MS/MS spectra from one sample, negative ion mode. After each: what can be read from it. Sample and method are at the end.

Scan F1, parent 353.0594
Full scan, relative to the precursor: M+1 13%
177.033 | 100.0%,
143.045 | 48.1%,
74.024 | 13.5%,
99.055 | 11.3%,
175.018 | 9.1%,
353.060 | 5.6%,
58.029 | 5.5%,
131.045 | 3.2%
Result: Fragment formulas: 177.033 C5H9N2O3S-, 175.018 C5H7N2O3S-, 143.045 C5H7N2O3-, 99.055 C4H7N2O-, 74.024 C2H4NO2-, 58.029 C2H4NO-. [M-H]- of C10H18N4O6S2; a weak lead is Cys-Gly disulfide, NC(CSSCC(N)C(=O)NCC(=O)O)C(=O)NCC(=O)O or something close to it. Likely class: Carboxylic acids and derivatives. Retention time: 11.6 min. Collision energy 35.
Chance of each structure for C10H18N4O6S2 [M-H]-: 0.40 Cys-Gly disulfide, NC(CSSCC(N)C(=O)NCC(=O)O)C(=O)NCC(=O)O; 0.60 something else

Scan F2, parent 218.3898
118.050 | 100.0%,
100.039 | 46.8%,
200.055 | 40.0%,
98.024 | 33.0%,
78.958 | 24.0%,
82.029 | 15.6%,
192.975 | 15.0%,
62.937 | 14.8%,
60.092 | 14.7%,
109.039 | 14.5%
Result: Formula: undetermined. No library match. Retention time: 11.6 min. Collision energy 35.

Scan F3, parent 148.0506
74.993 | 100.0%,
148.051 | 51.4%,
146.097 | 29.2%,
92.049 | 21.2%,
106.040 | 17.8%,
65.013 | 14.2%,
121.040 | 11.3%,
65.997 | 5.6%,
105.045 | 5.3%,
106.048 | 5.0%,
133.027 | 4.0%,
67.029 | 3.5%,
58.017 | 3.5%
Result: Neutral losses: HCN to 121.040, C2H2O to 106.040. Formula: undetermined. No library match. Retention time: 11.6 min. Collision energy 35.

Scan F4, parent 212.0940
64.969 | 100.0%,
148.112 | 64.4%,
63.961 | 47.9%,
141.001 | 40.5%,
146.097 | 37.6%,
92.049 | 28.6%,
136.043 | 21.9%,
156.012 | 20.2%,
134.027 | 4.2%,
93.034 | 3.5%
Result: By mass alone: 148.112 C10H14N-, 146.097 C10H12N-. Formula: undetermined. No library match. The spectrum may be mixed. Retention time: 11.6 min. Collision energy 35.

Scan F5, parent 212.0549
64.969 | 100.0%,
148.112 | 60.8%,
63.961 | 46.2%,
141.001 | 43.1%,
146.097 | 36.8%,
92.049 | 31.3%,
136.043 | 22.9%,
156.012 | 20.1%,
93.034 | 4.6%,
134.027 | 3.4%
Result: Formula: undetermined. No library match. The spectrum may be mixed. Retention time: 11.6 min. Collision energy 35.

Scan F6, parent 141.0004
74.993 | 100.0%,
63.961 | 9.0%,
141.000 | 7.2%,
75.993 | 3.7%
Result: Tentative composition C6H5O2S-. May be an in-source fragment. Some main peaks are unassigned, so the spectrum may be mixed. The spectrum may be mixed. Retention time: 11.6 min. Collision energy 35.

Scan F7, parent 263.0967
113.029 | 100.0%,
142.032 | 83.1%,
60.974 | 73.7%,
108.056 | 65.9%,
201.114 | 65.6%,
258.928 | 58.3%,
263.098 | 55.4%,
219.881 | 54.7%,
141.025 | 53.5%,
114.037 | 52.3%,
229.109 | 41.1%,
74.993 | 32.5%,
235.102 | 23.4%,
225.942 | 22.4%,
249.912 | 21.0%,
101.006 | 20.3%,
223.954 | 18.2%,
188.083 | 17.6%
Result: Tentative formulas, best first: C12H15N4OS-, score 0.84. Top candidate: [M-H]- of C12H16N4OS. If C12H15N4OS-: assigned ions: 229.109 C12H13N4O-, 201.114 C11H13N4-, 142.032 C6H8NOS-, 114.037 C5H8NS-, 108.056 C5H6N3-, 60.974 CHOS-. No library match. Retention time: 11.7 min. Collision energy 35.

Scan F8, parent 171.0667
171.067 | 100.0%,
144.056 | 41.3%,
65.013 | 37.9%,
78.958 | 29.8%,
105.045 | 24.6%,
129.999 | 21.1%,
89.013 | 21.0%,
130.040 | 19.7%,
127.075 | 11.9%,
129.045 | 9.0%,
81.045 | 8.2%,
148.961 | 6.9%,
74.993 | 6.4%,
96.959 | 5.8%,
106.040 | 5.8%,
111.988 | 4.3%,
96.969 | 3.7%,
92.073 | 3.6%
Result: Neutral losses: HCN to 144.056. Tentative composition C9H7N4-. This spectrum alone may not be enough to confirm it. Retention time: 11.8 min. Collision energy 35.
Chance of each structure for C9H8N4 [M-H]-: 0.13 2-(2-phenylhydrazinyl)propanedinitrile, N#CC(C#N)NNc1ccccc1; 0.04 CC(CC(C#N)C#N)C(C#N)C#N (in silico); 0.04 2-ethylpropane-1,1,3,3-tetracarbonitrile, CCC(C(C#N)C#N)C(C#N)C#N; 0.79 something else

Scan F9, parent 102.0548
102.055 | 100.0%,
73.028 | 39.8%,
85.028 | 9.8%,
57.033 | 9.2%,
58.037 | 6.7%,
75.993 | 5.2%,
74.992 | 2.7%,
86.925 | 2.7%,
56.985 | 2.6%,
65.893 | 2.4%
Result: Neutral losses: NH3 to 85.028, CH3NO to 57.033. Fragment formulas: 85.028 C4H5O2-, 73.028 C3H5O2-, 57.033 C3H5O-. C4H8NO2-; most likely C4H9NO2 as [M-H]-. No structure assigned. Retention time: 11.8 min. Collision energy 35.
Chance of each structure for C4H9NO2 [M-H]-: 0.13 3-aminoisobutanoic acid, CC(CN)C(=O)O; 0.87 something else

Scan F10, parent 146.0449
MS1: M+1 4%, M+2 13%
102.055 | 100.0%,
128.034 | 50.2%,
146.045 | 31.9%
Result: Neutral losses: H2O to 128.034, CO2 to 102.055. Likely glutamic acid, NC(CCC(=O)O)C(=O)O or a close isomer (C5H9NO4, [M-H]-). Likely class: Carboxylic acids and derivatives. Retention time: 11.9 min. Collision energy 35.
Chance of each structure for C5H9NO4 [M-H]-: 0.48 glutamic acid, NC(CCC(=O)O)C(=O)O; 0.09 threo-beta-Methylaspartic acid, CC(C(=O)O)C(N)C(=O)O; 0.06 3-Aminopentanedioic acid, NC(CC(=O)O)CC(=O)O; 0.37 something else

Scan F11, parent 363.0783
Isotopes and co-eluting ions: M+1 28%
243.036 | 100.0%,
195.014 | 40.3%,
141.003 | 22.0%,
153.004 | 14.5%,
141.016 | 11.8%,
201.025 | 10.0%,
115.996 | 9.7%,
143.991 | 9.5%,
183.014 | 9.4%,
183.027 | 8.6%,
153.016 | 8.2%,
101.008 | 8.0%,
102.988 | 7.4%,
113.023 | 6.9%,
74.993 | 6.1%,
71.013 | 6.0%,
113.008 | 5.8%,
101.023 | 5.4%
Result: By mass alone: 113.023 C5H5O3-, 101.023 C4H5O3-, 71.013 C3H3O2-. Tentative formulas, best first: C11H15N4O10-, score 0.18. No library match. Retention time: 11.9 min. Collision energy 35.

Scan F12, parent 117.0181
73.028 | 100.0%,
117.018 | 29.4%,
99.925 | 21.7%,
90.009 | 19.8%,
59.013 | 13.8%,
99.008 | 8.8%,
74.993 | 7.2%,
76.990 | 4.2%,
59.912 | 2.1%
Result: Neutral losses: CO2 to 73.028. Fragments: 99.008 C4H3O3-, 73.028 C3H5O2-, 59.013 C2H3O2-. Tentative composition C4H5O4-. The spectrum may be mixed. Retention time: 11.9 min. Collision energy 35.

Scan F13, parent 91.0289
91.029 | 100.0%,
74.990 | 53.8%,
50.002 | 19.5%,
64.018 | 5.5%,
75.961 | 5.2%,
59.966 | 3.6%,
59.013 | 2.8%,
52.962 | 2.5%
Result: Formula: undetermined. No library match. The spectrum may be mixed. Retention time: 11.9 min. Collision energy 35.

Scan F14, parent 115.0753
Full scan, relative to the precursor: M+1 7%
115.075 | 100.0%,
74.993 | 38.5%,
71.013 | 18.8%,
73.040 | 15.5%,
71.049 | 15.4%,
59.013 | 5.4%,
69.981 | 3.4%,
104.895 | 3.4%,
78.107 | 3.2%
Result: Neutral losses: C4H8 to 59.013. By mass alone: 73.040 C2H5N2O-, 71.013 C3H3O2-, 59.013 C2H3O2-. Formula: undetermined. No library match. Retention time: 12.0 min. Collision energy 35.

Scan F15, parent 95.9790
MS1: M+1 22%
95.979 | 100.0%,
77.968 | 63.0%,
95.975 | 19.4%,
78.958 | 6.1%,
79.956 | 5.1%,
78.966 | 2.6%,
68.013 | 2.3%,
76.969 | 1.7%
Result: Likely inorganic or metal-containing ion. Retention time: 12.1 min. Collision energy 35.

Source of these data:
MS platform: Q Exactive
Study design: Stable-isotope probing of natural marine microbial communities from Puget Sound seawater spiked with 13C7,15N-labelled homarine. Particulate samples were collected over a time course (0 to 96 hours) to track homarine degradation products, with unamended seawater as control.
Method: HILIC negative mode DDA
Run type: standard
Material: standard mix of compounds in water
This injection: sample source: Standards; chromatography: HILIC; SeQuant ZIC- pHILIC (150 x 2.1mm,5um)
Dataset: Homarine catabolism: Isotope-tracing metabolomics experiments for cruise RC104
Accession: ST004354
